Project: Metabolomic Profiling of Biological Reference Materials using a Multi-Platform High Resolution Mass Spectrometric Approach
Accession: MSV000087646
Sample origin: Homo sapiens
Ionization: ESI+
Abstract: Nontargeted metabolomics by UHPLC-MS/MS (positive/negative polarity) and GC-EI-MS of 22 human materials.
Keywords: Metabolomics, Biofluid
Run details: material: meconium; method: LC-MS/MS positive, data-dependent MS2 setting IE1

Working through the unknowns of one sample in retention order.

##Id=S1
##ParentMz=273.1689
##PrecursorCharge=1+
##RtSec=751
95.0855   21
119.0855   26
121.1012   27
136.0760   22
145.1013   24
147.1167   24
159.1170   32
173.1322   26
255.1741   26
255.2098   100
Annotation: Fragments with one fitting formula: 159.1170 C12H15+, 147.1167 C11H15+, 145.1013 C11H13+, 136.0760 C8H10NO+, 121.1012 C9H13+, 119.0855 C9H11+, 95.0855 C7H11+. Possible markers: 136.0760 (tyrosine immonium).

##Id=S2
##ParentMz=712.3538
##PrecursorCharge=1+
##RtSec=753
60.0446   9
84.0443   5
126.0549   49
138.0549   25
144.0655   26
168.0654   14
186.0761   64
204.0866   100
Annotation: Best ion formula, uncertain: C35H54NO14+. (p = 0.79).
Fragment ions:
60.0446 C2H6NO+
84.0443 C4H6NO+
126.0549 C6H8NO2+
138.0549 C7H8NO2+
144.0655 C6H10NO3+
168.0654 C8H10NO3+
186.0761 C8H12NO4+
204.0866 C8H14NO5+

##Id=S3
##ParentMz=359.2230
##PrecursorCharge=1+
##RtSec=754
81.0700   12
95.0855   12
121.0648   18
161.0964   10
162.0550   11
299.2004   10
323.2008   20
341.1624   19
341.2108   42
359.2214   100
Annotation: Fragments with one fitting formula: 121.0648 C8H9O+, 95.0855 C7H11+, 81.0700 C6H9+.

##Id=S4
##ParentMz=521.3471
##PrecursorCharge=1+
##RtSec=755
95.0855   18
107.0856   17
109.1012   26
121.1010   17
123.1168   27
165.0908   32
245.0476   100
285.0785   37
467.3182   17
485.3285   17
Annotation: Best ion formula, uncertain: C30H49O7+. (p = 0.78).
Fragment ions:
95.0855 C7H11+
107.0856 C8H11+
109.1012 C8H13+
121.1010 C9H13+
123.1168 C9H15+
165.0908 C10H13O2+

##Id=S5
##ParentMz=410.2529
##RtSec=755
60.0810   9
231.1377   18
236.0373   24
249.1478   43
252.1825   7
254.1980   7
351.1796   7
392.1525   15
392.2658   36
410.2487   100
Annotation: Neutral losses: C3H9N to 351.1796. Fragments with one fitting formula: 60.0810 C3H10N+.

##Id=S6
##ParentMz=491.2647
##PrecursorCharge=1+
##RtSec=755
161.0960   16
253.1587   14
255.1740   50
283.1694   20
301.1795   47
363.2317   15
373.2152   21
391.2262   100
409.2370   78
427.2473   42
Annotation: Ranked ion formulas (unconfirmed): C27H39O8+ (score 0.65, explains 100%); C28H35N4O4+ (score 0.33, explains 96%). If C27H39O8+: assigned ions: 427.2473 C26H35O5+, 409.2370 C26H33O4+, 391.2262 C26H31O3+, 373.2152 C26H29O2+, 363.2317 C25H31O2+, 301.1795 C19H25O3+, 283.1694 C19H23O2+, 255.1740 C18H23O+, 253.1587 C18H21O+, 161.0960 C11H13O+.

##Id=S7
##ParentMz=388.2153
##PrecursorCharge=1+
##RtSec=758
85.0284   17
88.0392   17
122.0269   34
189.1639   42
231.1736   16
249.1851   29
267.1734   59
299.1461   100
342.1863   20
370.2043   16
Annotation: Best ion formula, uncertain: C19H34NO5S+. (p = 0.59).
Fragment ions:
85.0284 C4H5O2+
88.0392 C3H6NO2+
122.0269 C3H8NO2S+
189.1639 C14H21+
231.1736 C16H23O+
249.1851 C16H25O2+
299.1461 C19H23OS+ loss of H11NO4
342.1863 C18H30O4S+•
370.2043 C19H32NO4S+ loss of H2O

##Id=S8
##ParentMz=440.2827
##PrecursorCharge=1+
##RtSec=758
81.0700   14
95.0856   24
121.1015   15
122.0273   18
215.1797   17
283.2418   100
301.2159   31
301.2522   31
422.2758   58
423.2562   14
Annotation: Best ion formula, uncertain: C24H42NO4S+. (p = 0.77).
Fragment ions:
81.0700 C6H9+
95.0856 C7H11+
121.1015 C9H13+
122.0273 C3H8NO2S+
215.1797 C16H23+
283.2418 C21H31+
301.2159 C20H29O2+
301.2522 C21H33O+
423.2562 C24H39O4S+ loss of NH3

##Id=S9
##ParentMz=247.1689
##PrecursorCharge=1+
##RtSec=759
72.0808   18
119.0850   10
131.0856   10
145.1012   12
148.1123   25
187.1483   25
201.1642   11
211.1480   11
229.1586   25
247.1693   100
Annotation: Ion formula C16H23O2+; adduct and structure open. (p = 1.00).
Fragment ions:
119.0850 C9H11+
131.0856 C10H11+
145.1012 C11H13+
187.1483 C14H19+ loss of C2H4O2
201.1642 C15H21+ loss of CH2O2
211.1480 C16H19+ loss of 2 H2O
229.1586 C16H21O+ loss of H2O
247.1693 C16H23O2+ (precursor)

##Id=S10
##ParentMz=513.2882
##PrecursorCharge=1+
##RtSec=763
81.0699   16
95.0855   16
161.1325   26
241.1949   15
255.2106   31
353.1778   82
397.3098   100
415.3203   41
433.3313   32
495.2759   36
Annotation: Neutral losses: SO3 to 433.3313. Fragments with one fitting formula: 161.1325 C12H17+, 95.0855 C7H11+, 81.0699 C6H9+. Ranked ion formulas (unconfirmed): C27H45O7S+ (score 0.35, explains 86%). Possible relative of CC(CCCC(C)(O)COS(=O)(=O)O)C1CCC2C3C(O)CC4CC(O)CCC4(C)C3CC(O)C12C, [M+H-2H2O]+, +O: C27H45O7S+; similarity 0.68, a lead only.

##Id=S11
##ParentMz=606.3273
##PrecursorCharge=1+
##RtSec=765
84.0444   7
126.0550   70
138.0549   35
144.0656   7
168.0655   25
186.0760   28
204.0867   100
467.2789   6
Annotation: Best ion formula, uncertain: C32H48NO10+. (p = 0.79).
Fragment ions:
84.0444 C4H6NO+
126.0550 C6H8NO2+
138.0549 C7H8NO2+
144.0656 C6H10NO3+
168.0655 C8H10NO3+
186.0760 C8H12NO4+
204.0867 C8H14NO5+
467.2789 C29H39O5+

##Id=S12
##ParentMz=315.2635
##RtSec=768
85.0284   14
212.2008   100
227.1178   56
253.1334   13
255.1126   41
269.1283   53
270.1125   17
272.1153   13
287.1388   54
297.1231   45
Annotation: Tentatively 2-[3-(decanoylamino)propyl-dimethylazaniumyl]acetate, CCCCCCCCCC(=O)NCCC[N+](C)(C)CC(=O)[O-] (C17H34N2O3, [M+H]+). Much of the strong signal is not assigned to this ion.

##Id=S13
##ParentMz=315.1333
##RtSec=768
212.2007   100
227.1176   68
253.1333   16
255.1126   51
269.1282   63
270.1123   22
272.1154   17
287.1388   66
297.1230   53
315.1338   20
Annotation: C17H19N2O4+; most likely C17H18N2O4 as [M+H]+. No structure assigned. (p = 0.91).
Candidates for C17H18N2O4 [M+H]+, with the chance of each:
C=CC1=C(C)C(=O)NC1=Cc1[nH]c(C=O)c(CCC(=O)O)c1C: 0.18
C=CC1=C(C)C(=Cc2[nH]c(C=O)c(CCC(=O)O)c2C)NC1=O: 0.09
none of these: 0.73
Fragment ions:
227.1176 C14H15N2O+ loss of C3H4O3
253.1333 C16H17N2O+ loss of CH2O3
255.1126 C15H15N2O2+ loss of C2H4O2
269.1282 C16H17N2O2+ loss of CH2O2
270.1123 C16H16NO3+ loss of CH3NO
272.1154 C15H16N2O3+•
287.1388 C16H19N2O3+ loss of CO
297.1230 C17H17N2O3+ loss of H2O
315.1338 C17H19N2O4+ (precursor)

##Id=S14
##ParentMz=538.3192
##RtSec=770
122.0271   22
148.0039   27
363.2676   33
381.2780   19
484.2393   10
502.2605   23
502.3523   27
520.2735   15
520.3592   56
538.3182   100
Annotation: No confident match or formula.

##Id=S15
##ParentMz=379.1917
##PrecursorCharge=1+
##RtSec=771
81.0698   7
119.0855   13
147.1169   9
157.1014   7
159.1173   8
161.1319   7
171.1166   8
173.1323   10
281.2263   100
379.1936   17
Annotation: Best ion formula, uncertain: C21H31O4S+. (p = 0.70).
Fragment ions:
81.0698 C6H9+
119.0855 C9H11+
147.1169 C11H15+
157.1014 C12H13+
159.1173 C12H15+
161.1319 C12H17+
171.1166 C13H15+
173.1323 C13H17+
281.2263 C21H29+ loss of H2O4S
379.1936 C21H31O4S+ (precursor)

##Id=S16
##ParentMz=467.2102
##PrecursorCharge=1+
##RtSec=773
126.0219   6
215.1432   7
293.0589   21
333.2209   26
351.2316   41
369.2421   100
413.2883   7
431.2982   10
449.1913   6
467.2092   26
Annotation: Ranked ion formulas (unconfirmed): C25H31N4O3S+ (score 0.53, explains 70%). The first would be C25H30N4O3S as [M+H]+. If C25H31N4O3S+: fragment formulas: 215.1432 C15H19O+, 126.0219 C2H8NO3S+.

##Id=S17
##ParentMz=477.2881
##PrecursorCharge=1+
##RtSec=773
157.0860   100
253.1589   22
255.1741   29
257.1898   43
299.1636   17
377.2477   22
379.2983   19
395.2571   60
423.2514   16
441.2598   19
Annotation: Fragments with one fitting formula: 157.0860 C8H13O3+.

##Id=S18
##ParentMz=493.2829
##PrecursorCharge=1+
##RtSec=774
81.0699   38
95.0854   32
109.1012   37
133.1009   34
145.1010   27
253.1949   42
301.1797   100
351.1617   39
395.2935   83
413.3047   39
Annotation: Fragments with one fitting formula: 145.1010 C11H13+, 133.1009 C10H13+, 109.1012 C8H13+, 95.0854 C7H11+, 81.0699 C6H9+.

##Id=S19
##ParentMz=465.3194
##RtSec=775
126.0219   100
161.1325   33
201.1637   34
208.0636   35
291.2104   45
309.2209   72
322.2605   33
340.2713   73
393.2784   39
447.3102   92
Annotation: Neutral losses: H2O to 447.3102. Fragments with one fitting formula: 161.1325 C12H17+.

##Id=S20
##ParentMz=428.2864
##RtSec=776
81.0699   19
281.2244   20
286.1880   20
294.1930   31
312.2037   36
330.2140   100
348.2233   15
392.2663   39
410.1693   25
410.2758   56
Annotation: Neutral losses: H2O to 410.2758, 2 H2O to 392.2663. Fragments with one fitting formula: 81.0699 C6H9+.

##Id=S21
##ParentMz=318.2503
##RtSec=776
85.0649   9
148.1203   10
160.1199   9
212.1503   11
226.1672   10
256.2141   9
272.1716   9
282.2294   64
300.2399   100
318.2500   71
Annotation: Neutral losses: H2O to 300.2399, 2 H2O to 282.2294. Fragments with one fitting formula: 85.0649 C5H9O+.

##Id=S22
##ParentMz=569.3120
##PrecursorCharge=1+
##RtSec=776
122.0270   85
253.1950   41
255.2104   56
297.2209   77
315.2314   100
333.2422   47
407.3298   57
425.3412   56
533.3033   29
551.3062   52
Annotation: Unassigned.

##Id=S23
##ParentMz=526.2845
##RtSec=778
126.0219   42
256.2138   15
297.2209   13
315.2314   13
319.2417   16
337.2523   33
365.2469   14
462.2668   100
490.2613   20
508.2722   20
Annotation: Best ion formula, uncertain: C27H44NO7S+. (p = 0.65).
Fragment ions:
126.0219 C2H8NO3S+
297.2209 C21H29O+
315.2314 C21H31O2+
319.2417 C24H31+
337.2523 C24H33O+
365.2469 C25H33O2+
462.2668 C26H40NO4S+ loss of CH2O2 + H2O
490.2613 C27H40NO5S+ loss of 2 H2O
508.2722 C27H42NO6S+ loss of H2O

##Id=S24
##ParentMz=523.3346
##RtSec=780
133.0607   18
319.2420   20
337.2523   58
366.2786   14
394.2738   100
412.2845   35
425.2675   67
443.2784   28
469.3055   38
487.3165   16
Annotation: Likely CC(CCC(=O)NCC(=O)NCC(=O)O)C1CCC2C3C(O)CC4CC(O)CCC4(C)C3CC(O)C12C or a close isomer (C28H46N2O7, [M+H]+). Likely class: Steroids and steroid derivatives. (p = 0.80).
Candidates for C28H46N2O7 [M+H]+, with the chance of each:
CC(CCC(=O)NCC(=O)NCC(=O)O)C1CCC2C3C(O)CC4CC(O)CCC4(C)C3CC(O)C12C: 0.44
none of these: 0.56
Fragment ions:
133.0607 C4H9N2O3+
366.2786 C25H36NO+
394.2738 C26H36NO2+
412.2845 C26H38NO3+
425.2675 C27H37O4+ loss of CH10N2O3
443.2784 C27H39O5+ loss of CH8N2O2
469.3055 C28H41N2O4+ loss of 3 H2O
487.3165 C28H43N2O5+ loss of 2 H2O

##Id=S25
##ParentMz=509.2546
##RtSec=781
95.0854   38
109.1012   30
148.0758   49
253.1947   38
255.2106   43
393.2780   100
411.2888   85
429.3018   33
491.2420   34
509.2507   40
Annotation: Fragments with one fitting formula: 109.1012 C8H13+, 95.0854 C7H11+.

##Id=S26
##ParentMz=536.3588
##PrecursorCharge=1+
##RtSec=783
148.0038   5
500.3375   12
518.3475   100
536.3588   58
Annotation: Best ion formula, uncertain: C30H50NO7+. (p = 0.83).
Candidates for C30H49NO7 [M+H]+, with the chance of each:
Melearoride B, CCCC(O)CC1CCC(C)CCCCC(=O)N(C)C(Cc2ccc(OCC(O)C(C)(C)O)cc2)C(=O)O1: 0.08
CNCCC(C)C(C)C(O)C1OC2CC3(O)C4=CC(=O)C5CC(O)C(O)CC5(C)C4CCC3(C)C2C1(C)O: 0.03
none of these: 0.89
Fragment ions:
500.3375 C30H46NO5+ loss of 2 H2O
518.3475 C30H48NO6+ loss of H2O
536.3588 C30H50NO7+ (precursor)

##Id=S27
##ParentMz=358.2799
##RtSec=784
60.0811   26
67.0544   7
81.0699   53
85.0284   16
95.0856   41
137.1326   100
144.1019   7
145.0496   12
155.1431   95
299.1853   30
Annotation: Fragments with one fitting formula: 155.1431 C10H19O+, 145.0496 C6H9O4+, 144.1019 C7H14NO2+, 137.1326 C10H17+, 95.0856 C7H11+, 85.0284 C4H5O2+, 81.0699 C6H9+, 67.0544 C5H7+, 60.0811 C3H10N+. Possible markers: 85.0284 (the acylcarnitine marker).

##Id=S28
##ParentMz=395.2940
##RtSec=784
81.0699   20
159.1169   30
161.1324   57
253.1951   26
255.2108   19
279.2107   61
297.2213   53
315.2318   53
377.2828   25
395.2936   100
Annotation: Neutral losses: H2O to 377.2828. Fragments with one fitting formula: 161.1324 C12H17+, 159.1169 C12H15+, 81.0699 C6H9+.

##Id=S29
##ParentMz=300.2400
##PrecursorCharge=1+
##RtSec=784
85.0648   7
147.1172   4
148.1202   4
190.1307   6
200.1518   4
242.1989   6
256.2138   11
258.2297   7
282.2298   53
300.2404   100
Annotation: Best ion formula, uncertain: C21H31O+. What was isolated is the M+1 isotope of that ion.

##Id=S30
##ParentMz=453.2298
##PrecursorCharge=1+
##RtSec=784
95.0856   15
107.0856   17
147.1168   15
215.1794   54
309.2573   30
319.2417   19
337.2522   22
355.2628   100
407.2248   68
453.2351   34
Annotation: Best ion formula, uncertain: C24H37O6S+. (p = 0.77).
Fragment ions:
95.0856 C7H11+
107.0856 C8H11+
147.1168 C11H15+
215.1794 C16H23+
309.2573 C23H33+
355.2628 C24H35O2+ loss of H2O4S
407.2248 C23H35O4S+ loss of CH2O2
453.2351 C24H37O6S+ (precursor)

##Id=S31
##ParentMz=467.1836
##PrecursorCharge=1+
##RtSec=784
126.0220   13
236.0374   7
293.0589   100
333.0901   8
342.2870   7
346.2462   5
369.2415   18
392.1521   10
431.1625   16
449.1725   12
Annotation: Neutral losses: H2O to 449.1725, 2 H2O to 431.1625. Ranked ion formulas (unconfirmed): C22H31N2O7S+ (score 0.40, explains 81%).

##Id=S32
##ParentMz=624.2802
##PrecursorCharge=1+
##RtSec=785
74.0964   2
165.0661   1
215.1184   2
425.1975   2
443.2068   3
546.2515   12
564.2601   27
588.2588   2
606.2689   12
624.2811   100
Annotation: Neutral losses: H2O to 606.2689, C2H4O2 to 564.2601. Fragments with one fitting formula: 74.0964 C4H12N+.

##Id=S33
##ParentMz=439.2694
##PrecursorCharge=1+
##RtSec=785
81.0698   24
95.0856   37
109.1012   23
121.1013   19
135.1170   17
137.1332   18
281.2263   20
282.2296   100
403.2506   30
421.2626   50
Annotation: Fragments with one fitting formula: 135.1170 C10H15+, 121.1013 C9H13+, 109.1012 C8H13+, 95.0856 C7H11+, 81.0698 C6H9+.

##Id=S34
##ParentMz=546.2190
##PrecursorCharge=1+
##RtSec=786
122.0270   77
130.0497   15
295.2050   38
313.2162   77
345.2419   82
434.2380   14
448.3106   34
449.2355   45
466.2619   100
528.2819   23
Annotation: Neutral losses: SO3 to 466.2619. Fragments with one fitting formula: 130.0497 C5H8NO3+.
